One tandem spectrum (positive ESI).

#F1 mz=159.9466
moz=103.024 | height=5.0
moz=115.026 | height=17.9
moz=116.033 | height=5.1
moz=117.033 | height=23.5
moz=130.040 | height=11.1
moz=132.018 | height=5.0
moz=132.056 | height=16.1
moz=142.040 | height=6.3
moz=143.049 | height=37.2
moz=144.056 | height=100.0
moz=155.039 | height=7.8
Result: Not annotated. Eluted at 13 s.

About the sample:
Organism or sample type: Moorena bouillonii
Acquired on: impact HD
Sample metadata: extract: dichloromethane-methanol (2:1); material: cyanobacterial biomass; shrimp association: shrimp; latitude and longitude as deposited: 13.45 N, 144.66 E; setting: Guam
Study: Moorena bouillonii extracts
Keywords: Cyanobacterium, Moorena bouillonii
